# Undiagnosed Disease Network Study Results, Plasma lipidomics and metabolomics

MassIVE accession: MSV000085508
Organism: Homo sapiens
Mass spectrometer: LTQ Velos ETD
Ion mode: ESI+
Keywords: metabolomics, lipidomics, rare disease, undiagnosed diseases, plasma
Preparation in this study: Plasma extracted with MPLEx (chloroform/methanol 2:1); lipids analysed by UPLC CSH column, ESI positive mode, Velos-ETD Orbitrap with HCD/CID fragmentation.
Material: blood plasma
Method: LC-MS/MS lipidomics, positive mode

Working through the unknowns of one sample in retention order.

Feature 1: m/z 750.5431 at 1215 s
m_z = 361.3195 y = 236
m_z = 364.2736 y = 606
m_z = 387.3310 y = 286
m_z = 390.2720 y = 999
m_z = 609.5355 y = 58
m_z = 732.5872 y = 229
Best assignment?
The ion is C43H77NO7P+. This scan alone may not settle the call.

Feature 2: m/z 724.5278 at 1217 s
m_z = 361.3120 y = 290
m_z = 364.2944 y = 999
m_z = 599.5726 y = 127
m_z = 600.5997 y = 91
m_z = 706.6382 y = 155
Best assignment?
Ion formula probably C41H75NO7P+. This scan alone may not settle the call.

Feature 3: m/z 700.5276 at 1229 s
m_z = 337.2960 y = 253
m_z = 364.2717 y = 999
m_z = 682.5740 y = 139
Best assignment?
The ion is C39H75NO7P+. This scan alone may not settle the call.

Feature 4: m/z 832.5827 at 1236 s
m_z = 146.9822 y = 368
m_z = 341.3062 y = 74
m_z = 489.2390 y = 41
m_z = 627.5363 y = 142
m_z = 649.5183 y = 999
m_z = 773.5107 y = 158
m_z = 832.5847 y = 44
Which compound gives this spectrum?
Tentatively the lipid PC 38:4 (C46H84NO8P, [M+Na]+).
Assigned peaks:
- 832.5847 = C46H84NNaO8P+ (precursor)
- 773.5107 = C43H75NaO8P+ (loss of C3H9N)
- 489.2390 = C25H39NaO6P+
- 341.3062 = C21H41O3+
- 146.9822 = C2H5NaO4P+

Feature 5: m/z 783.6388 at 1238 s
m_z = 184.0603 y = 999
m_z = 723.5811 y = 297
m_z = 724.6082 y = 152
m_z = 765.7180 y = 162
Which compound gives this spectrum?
Ion formula probably C45H88N2O6P+. This scan alone may not settle the call.

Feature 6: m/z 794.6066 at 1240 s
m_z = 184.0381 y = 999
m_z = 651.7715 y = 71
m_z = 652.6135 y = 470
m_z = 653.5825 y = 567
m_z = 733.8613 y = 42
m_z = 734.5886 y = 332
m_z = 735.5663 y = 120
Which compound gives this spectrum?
Ion formula probably C46H85NO7P+. Likely class: Glycerophospholipids.
Assigned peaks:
- 735.5663 = C44H80O6P+ (loss of C2H5NO)
- 734.5886 = C44H81NO5P+ (loss of C2H4O2)
- 184.0381 = C4H11NO5P+

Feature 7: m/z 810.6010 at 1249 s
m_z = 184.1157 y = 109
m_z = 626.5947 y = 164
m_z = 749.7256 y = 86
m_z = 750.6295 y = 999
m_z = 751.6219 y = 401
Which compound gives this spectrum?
The ion is C46H85NO8P+. This scan alone may not settle the call.

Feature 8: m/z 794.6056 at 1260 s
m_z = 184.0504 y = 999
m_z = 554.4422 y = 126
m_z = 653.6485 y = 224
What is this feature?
Ion C46H85NO7P+, likely [M+H]+ of C46H84NO7P; structure open. This scan alone may not settle the call.

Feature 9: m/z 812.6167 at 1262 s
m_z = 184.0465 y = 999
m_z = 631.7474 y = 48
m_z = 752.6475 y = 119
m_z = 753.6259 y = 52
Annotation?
Ion formula probably C46H87NO8P+. Another ion of the same compound would help confirm this.

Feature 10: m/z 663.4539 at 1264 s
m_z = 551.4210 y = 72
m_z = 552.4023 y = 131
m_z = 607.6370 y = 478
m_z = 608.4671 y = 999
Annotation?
The ion is C42H64O4P+. This scan alone may not settle the call. Much of the strong signal is not assigned to this ion.

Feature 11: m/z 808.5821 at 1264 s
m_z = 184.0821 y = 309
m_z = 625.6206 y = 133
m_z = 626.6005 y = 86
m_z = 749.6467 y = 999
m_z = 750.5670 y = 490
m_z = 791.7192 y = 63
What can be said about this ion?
Ion formula probably C44H84NNaO8P+. This scan alone may not settle the call. Much of the strong signal is not assigned to this ion.

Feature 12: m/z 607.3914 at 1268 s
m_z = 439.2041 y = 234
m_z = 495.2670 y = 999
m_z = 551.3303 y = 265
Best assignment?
Ion C38H56O4P+, likely [M+H]+ of C38H55O4P; structure open. Likely class: Organic phosphoric acids and derivatives.
Chance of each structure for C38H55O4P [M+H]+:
- CC(C)(C)c1ccc(OP(=O)(Oc2ccc(C(C)(C)C)cc2C(C)(C)C)Oc2ccc(C(C)(C)C)cc2C(C)(C)C)cc1 (in silico), p=0.16
- (2-tert-butylphenyl) bis(2,4-ditert-butylphenyl) phosphate, CC(C)(C)c1ccc(OP(=O)(Oc2ccccc2C(C)(C)C)Oc2ccc(C(C)(C)C)cc2C(C)(C)C)c(C(C)(C)C)c1, p=0.04
- none of these, p=0.80
Assigned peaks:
- 551.3303 = C34H48O4P+ (loss of C4H8)
- 495.2670 = C30H40O4P+
- 439.2041 = C26H32O4P+

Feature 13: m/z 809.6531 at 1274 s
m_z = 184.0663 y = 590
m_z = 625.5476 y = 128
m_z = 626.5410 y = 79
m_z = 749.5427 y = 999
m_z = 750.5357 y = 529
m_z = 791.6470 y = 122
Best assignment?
Ion formula probably C47H90N2O6P+. This scan alone may not settle the call. Much of the strong signal is not assigned to this ion.

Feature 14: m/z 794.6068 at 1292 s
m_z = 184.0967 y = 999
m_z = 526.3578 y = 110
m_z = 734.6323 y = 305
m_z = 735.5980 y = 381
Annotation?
Ion C46H85NO7P+, likely [M+H]+ of C46H84NO7P; structure open. Likely class: Glycerophospholipids. This scan alone may not settle the call.
Assigned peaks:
- 184.0967 = C9H14NO3+

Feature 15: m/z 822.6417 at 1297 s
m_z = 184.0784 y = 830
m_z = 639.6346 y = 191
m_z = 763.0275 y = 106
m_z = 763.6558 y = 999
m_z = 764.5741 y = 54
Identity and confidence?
Ion formula probably C48H89NO7P+. This scan alone may not settle the call. Much of the strong signal is not assigned to this ion.

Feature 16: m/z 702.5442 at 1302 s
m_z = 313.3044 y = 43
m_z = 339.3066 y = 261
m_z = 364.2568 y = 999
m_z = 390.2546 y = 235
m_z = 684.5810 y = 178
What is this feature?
The ion is C39H77NO7P+. This scan alone may not settle the call. Much of the strong signal is not assigned to this ion.

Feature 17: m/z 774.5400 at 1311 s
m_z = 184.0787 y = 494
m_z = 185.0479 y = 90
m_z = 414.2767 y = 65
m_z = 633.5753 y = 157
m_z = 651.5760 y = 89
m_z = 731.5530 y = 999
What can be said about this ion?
Ion formula probably C43H78NNaO7P+. This scan alone may not settle the call. Much of the strong signal is not assigned to this ion.

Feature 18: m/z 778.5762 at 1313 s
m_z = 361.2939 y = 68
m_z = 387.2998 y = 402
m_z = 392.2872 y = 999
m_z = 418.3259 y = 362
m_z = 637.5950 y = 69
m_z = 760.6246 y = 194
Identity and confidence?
Ion formula probably C45H81NO7P+. This scan alone may not settle the call.

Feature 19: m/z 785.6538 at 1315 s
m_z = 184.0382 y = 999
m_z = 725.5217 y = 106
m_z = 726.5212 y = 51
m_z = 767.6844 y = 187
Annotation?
Tentatively the lipid SM 40:2;O2 (C45H90N2O6P, [M]+).
Assigned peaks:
- 184.0382 = C4H11NO5P+

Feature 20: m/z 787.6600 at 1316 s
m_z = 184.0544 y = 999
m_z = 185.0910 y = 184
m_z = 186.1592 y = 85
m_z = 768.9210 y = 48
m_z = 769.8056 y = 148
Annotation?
Ion formula probably C45H90N2O6P+. What was isolated is the M+2 isotope of that ion.

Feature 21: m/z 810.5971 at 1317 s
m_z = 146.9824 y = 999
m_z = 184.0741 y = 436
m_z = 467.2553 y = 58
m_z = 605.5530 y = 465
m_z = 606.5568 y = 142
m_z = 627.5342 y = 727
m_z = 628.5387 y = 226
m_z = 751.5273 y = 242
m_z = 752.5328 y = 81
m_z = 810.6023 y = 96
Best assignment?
The ion is C44H86NNaO8P+. This scan alone may not settle the call.
Assigned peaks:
- 810.6023 = C44H86NNaO8P+ (precursor)
- 751.5273 = C41H77NaO8P+ (loss of C3H9N)
- 605.5530 = C39H73O4+
- 467.2553 = C23H41NaO6P+
- 146.9824 = C2H5NaO4P+

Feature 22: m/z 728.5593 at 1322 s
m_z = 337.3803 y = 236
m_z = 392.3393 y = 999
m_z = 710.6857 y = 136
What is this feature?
Ion formula probably C41H79NO7P+.

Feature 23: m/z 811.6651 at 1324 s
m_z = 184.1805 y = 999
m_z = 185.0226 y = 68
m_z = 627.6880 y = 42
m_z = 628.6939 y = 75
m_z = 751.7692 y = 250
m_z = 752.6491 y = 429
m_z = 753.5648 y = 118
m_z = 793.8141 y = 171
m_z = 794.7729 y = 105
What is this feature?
Ion formula probably C47H92N2O6P+. This scan alone may not settle the call.

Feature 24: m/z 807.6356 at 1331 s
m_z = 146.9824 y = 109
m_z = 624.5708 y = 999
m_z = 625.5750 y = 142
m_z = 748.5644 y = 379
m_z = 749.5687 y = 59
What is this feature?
Tentatively the lipid SM 40:2;O2 (C45H89N2O6P, [M+Na]+).
Assigned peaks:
- 748.5644 = C42H80NNaO6P+ (loss of C3H9N)
- 146.9824 = C2H5NaO4P+

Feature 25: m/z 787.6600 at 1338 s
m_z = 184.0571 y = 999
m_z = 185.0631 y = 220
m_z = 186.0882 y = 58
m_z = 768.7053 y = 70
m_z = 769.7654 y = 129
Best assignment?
Ion formula probably C45H90N2O6P+. What was isolated is the M+2 isotope of that ion.

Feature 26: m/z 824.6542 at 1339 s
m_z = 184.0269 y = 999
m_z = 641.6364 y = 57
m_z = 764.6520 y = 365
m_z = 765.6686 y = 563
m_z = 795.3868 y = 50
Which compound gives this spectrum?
Ion formula probably C48H91NO7P+. This scan alone may not settle the call.

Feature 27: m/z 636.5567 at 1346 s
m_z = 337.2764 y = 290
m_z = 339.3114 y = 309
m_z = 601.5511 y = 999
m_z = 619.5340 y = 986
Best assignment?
Ion formula probably C39H74NO5+.

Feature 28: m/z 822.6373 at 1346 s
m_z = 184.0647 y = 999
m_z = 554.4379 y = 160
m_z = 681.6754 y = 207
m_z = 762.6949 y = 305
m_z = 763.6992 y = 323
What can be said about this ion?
Ion formula probably C48H89NO7P+.

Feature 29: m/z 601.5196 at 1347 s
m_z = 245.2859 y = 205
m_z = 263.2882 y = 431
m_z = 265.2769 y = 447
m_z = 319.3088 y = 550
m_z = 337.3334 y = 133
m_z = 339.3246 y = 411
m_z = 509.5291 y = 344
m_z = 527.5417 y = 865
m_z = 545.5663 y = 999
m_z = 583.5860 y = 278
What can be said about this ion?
Ion formula probably C39H69O4+. This scan alone may not settle the call. Much of the strong signal is not assigned to this ion.

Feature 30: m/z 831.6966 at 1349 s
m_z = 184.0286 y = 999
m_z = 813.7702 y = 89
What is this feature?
Probably SM 42:1;O3, C47H95N2O7P, as [M+H]+. This scan alone may not settle the call.
Assigned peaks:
- 184.0286 = C8H9O3P+•

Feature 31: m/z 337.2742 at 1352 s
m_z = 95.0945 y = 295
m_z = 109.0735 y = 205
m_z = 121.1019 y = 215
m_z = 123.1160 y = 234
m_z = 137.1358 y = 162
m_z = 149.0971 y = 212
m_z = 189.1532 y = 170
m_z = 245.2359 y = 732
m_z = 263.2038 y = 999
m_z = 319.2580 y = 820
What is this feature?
Ion formula probably C21H37O3+. Much of the strong signal is not assigned to this ion.

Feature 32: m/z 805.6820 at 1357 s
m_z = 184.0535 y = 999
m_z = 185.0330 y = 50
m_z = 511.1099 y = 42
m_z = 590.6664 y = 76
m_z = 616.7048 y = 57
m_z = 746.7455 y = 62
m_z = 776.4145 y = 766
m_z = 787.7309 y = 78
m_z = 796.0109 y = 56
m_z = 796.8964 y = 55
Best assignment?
Ion formula probably C45H94N2O7P+. This scan alone may not settle the call.
Assigned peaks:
- 185.0330 = C3H10N2O5P+

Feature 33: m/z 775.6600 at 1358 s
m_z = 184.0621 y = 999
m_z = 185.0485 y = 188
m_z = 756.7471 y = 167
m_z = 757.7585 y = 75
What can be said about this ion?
Ion formula probably C44H90N2O6P+. What was isolated is the M+2 isotope of that ion.

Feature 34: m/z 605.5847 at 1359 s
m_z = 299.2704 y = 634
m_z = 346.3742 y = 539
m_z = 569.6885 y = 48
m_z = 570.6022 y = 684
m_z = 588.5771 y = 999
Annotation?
Reads as inorganic or metal-containing ion. This scan alone may not settle the call.
